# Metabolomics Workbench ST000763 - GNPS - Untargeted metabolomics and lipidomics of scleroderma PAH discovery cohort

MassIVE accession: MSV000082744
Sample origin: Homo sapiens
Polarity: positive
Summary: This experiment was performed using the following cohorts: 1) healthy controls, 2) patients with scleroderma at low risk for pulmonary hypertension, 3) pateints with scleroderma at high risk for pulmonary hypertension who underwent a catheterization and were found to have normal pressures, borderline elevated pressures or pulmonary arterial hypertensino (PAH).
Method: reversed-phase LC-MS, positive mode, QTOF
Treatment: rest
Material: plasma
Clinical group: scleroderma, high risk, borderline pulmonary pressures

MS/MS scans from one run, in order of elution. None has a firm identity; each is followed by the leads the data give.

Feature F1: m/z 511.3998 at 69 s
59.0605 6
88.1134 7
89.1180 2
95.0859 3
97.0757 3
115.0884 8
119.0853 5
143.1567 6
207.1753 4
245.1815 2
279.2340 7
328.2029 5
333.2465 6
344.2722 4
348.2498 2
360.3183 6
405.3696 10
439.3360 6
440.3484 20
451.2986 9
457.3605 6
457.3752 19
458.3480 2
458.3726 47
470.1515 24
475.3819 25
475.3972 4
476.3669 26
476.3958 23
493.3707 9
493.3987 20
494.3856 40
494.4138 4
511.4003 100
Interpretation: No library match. No formula scored well. Losses from the precursor: H2O + NH3 to 476.3669, 2 H2O to 475.3819. Small ions: 119.0853 C9H11+, 97.0757 C5H9N2+, 95.0859 C7H11+, 88.1134 C5H14N+, 59.0605 C2H7N2+.

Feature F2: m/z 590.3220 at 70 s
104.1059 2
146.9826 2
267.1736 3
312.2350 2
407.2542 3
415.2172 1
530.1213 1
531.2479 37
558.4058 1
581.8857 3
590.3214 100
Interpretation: Likely the lipid LPC 22:6 (C30H50NO7P, [M+Na]+). (p = 0.71).
Peak formulas, by exact mass: m/z 590.3214 C30H50NNaO7P+ precursor; m/z 531.2479 C27H41NaO7P+ (loss of C3H9N); m/z 312.2350 C21H30NO+; m/z 146.9826 C2H5NaO4P+

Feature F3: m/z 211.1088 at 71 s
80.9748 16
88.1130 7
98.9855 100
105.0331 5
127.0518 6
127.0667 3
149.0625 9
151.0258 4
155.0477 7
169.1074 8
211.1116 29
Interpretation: [M+H]+ of C8H19O4P; a weak lead is Di-n-butyl phosphate, CCCCOP(=O)(O)OCCCC or something close to it. Likely class: Organic phosphoric acids and derivatives. (p = 0.60).
Ranked candidates for C8H19O4P [M+H]+: Di-n-butyl phosphate, CCCCOP(=O)(O)OCCCC: 0.46; bis(2-methylpropyl) hydrogen phosphate, CC(C)COP(=O)(O)OCC(C)C: 0.09; something else: 0.45
Peak formulas, by exact mass: m/z 211.1116 C8H20O4P+ precursor; m/z 155.0477 C4H12O4P+ (loss of C4H8); m/z 127.0518 C3H12O3P+ (loss of C5H8O); m/z 98.9855 H4O4P+; m/z 80.9748 H2O3P+

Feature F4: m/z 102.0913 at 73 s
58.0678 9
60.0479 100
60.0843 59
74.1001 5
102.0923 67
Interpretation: Ion formula probably C5H12NO+.

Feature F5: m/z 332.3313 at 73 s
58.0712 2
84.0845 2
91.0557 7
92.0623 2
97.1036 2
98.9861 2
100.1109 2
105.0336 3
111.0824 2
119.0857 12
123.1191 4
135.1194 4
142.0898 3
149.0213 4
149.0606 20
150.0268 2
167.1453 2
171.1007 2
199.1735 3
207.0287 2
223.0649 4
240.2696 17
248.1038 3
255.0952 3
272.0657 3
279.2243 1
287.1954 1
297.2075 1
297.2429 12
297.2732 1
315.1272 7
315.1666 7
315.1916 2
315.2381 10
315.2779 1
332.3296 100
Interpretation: Ion formula probably C23H42N+.

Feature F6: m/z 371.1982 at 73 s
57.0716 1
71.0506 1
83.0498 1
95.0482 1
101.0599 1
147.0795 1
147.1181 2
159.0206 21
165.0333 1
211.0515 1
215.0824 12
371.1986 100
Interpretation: Reads as metal adduct ion. (p = 0.51)

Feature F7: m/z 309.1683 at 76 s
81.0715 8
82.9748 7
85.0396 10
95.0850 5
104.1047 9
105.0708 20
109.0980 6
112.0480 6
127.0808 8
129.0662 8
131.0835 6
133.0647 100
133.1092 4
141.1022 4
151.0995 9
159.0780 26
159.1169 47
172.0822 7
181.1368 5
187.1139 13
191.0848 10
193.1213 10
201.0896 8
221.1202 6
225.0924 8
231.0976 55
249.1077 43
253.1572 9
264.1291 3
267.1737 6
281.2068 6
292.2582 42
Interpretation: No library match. No formula scored well. Small ions: 159.1169 C12H15+, 105.0708 C8H9+, 85.0396 C3H5N2O+.

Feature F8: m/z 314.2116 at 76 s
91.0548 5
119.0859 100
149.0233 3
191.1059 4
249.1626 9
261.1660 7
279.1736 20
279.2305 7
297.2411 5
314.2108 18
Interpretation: Likely formula C20H24O2 ([M+NH4]+, ion C20H28NO2+). (p = 0.79).
Peak formulas, by exact mass: m/z 314.2108 C20H28NO2+ precursor; m/z 279.1736 C20H23O+ (loss of H2O + NH3); m/z 261.1660 C20H21+ (loss of 2 H2O + NH3); m/z 191.1059 C12H15O2+; m/z 119.0859 C9H11+; m/z 91.0548 C7H7+

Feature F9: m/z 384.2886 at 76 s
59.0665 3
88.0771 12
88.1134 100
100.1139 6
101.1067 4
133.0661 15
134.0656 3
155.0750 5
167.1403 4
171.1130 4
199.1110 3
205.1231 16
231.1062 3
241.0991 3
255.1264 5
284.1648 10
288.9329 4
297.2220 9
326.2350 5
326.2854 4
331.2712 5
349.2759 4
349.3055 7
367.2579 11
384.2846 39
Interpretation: Ion formula probably C25H38NO2+. (p = 0.54).
Peak formulas, by exact mass: m/z 297.2220 C21H29O+ (loss of C4H9NO); m/z 284.1648 C18H22NO2+; m/z 205.1231 C13H17O2+; m/z 133.0661 C9H9O+; m/z 88.1134 C5H14N+; m/z 88.0771 C4H10NO+

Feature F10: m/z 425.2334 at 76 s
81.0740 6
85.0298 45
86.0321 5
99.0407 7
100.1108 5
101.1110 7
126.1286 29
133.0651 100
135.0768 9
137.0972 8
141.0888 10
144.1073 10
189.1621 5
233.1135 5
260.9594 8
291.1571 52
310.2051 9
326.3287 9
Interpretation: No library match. No formula scored well. Small ions: 137.0972 C9H13O+, 126.1286 C8H16N+, 85.0298 C4H5O2+.

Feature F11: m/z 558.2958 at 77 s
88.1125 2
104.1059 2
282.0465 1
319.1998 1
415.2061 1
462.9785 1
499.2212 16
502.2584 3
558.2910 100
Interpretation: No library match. No formula scored well. Losses from the precursor: C3H9N to 499.2212. Small ions: 88.1125 C5H14N+.

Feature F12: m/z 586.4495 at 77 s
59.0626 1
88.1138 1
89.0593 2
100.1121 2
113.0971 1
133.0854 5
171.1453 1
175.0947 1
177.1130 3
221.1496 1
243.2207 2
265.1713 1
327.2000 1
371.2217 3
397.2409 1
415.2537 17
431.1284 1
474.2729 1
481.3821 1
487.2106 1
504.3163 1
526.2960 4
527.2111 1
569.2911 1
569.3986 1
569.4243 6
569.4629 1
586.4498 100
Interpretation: Likely formula C29H60O10 ([M+NH4]+, ion C29H64NO10+). Likely class: Organooxygen compounds. This scan alone may not settle the call. (p = 0.86).
Ranked candidates for C29H60O10 [M+NH4]+: CCCCCCCCCCCOCCOCCOCCOCCOCCOCCOCCOCCOCCO: 0.19; CCCCCCCCCC(C)OCCOCCOCCOCCOCCOCCOCCOCCOCCO (in silico): 0.04; something else: 0.77
Peak formulas, by exact mass: m/z 586.4498 C29H64NO10+ precursor; m/z 569.4243 C29H61O10+ (loss of NH3); m/z 415.2537 C18H39O10+; m/z 177.1130 C8H17O4+; m/z 133.0854 C6H13O3+; m/z 113.0971 C7H13O+; m/z 89.0593 C4H9O2+

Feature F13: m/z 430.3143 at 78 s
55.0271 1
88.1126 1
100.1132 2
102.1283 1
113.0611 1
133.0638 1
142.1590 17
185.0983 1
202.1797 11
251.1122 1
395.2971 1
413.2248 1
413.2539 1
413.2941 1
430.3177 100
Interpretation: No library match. No formula scored well. Small ions: 142.1590 C9H20N+, 113.0611 C6H9O2+, 102.1283 C6H16N+, 100.1132 C6H14N+, 88.1126 C5H14N+.

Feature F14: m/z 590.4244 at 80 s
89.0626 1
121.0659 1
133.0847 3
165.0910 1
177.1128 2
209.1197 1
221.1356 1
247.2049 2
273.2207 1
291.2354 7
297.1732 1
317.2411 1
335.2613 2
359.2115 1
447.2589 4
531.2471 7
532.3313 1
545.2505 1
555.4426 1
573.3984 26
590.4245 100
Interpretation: [M+NH4]+ of C31H56O9; best candidate, uncertain: CCCCCCCCCc1ccc(OCCOCCOCCOCCOCCOCCOCCOCCO)cc1. This scan alone may not settle the call. (p = 0.55).
Ranked candidates for C31H56O9 [M+NH4]+: CCCCCCCCCc1ccc(OCCOCCOCCOCCOCCOCCOCCOCCO)cc1: 0.55; CCCCC(CCCC)c1ccc(OCCOCCOCCOCCOCCOCCOCCOCCO)cc1: 0.03; something else: 0.42
Peak formulas, by exact mass: m/z 590.4245 C31H60NO9+ precursor; m/z 573.3984 C31H57O9+ (loss of NH3); m/z 447.2589 C22H39O9+; m/z 247.2049 C17H27O+; m/z 165.0910 C10H13O2+

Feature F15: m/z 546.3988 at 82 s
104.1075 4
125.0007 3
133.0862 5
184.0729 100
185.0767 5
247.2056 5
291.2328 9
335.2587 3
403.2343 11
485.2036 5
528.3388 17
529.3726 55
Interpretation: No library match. No formula scored well. Losses from the precursor: NH3 to 529.3726.
